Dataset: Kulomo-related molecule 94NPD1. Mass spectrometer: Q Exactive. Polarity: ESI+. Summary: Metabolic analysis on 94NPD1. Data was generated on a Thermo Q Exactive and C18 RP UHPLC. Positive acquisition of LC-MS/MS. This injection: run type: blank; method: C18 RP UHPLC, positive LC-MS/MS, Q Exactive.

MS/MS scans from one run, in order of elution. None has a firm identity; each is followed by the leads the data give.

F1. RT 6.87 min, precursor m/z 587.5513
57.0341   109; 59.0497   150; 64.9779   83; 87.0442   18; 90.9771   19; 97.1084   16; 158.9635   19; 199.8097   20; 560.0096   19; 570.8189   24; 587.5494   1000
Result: Tentatively N-[2-(hexadecanoylamino)ethyl]octadecanamide, CCCCCCCCCCCCCCCCCC(=O)NCCNC(=O)CCCCCCCCCCCCCCC or a related isomer (C36H72N2O2, [M+Na]+). This ion alone may not settle the call. Confidence 0.69.
Assigned peaks: 587.5494: precursor | 87.0442: C4H7O2+ | 59.0497: C3H7O+ | 57.0341: C3H5O+

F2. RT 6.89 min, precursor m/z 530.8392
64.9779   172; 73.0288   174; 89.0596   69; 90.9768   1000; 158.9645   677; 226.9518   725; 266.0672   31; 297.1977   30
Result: Likely salt cluster ion: C5H9O12Cl2Na7K+. Confidence 0.85.

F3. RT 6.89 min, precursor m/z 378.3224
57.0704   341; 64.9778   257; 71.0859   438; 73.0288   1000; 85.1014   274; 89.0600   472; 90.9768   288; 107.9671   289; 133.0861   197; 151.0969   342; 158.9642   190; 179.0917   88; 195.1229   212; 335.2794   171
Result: Fragments with one fitting formula: 89.0600 C4H9O2+, 85.1014 C6H13+, 73.0288 C3H5O2+, 71.0859 C5H11+, 57.0704 C4H9+. Possible markers: 89.0600 (polyethylene glycol unit). Tentative formulas, best first: C20H44NO5+ 0.38. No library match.

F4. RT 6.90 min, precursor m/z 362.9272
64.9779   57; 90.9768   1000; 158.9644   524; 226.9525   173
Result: Likely salt cluster ion: C5H5O10Na6+. Confidence 0.94.

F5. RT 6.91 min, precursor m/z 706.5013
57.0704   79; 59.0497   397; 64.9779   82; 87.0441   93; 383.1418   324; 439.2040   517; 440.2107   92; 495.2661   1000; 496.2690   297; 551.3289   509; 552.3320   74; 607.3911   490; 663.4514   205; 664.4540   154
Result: Precursor loses C3H6 to 664.4540. Fragments with one fitting formula: 87.0441 C4H7O2+, 59.0497 C3H7O+, 57.0704 C4H9+. No formula scored well. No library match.

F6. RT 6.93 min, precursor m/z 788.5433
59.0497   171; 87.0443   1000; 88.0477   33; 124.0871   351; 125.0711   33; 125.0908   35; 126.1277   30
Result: Fragments with one fitting formula: 87.0443 C4H7O2+, 59.0497 C3H7O+. No formula scored well. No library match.

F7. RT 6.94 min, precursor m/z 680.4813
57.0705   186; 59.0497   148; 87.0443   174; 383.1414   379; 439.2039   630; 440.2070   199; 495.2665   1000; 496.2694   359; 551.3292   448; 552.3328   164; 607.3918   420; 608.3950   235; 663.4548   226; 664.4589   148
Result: [M+NH4]+ of C42H63O4P; best candidate, uncertain: Tris(2,4-di-tert-butylphenyl)phosphate, CC(C)(C)c1ccc(OP(=O)(Oc2ccc(C(C)(C)C)cc2C(C)(C)C)Oc2ccc(C(C)(C)C)cc2C(C)(C)C)c(C(C)(C)C)c1. Class: Organic phosphoric acids and derivatives. Confidence 0.68.
Assigned peaks: 663.4548: C42H64O4P+ (loss of NH3) | 607.3918: C38H56O4P+ (loss of C4H11N) | 551.3292: C34H48O4P+ (loss of C8H19N) | 495.2665: C30H40O4P+ (loss of C12H27N) | 439.2039: C26H32O4P+ | 383.1414: C22H24O4P+ | 59.0497: C3H7O+ | 57.0705: C4H9+
Chance of each structure for C42H63O4P [M+NH4]+: Tris(2,4-di-tert-butylphenyl)phosphate, CC(C)(C)c1ccc(OP(=O)(Oc2ccc(C(C)(C)C)cc2C(C)(C)C)Oc2ccc(C(C)(C)C)cc2C(C)(C)C)c(C(C)(C)C)c1 (68%) | none of these (32%)

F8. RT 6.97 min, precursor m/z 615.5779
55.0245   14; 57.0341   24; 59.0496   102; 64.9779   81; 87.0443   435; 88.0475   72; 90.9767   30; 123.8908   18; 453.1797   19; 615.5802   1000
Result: [M+Na]+ of C38H76N2O2; probably CCCCCCCCCCCCCCCCCC(=O)NCCNC(=O)CCCCCCCCCCCCCCCCC or a near isomer. Class: Fatty Acyls. This ion alone may not settle the call. Confidence 0.71.
Assigned peaks: 615.5802: precursor | 87.0443: C4H7O2+ | 59.0496: C3H7O+ | 57.0341: C3H5O+
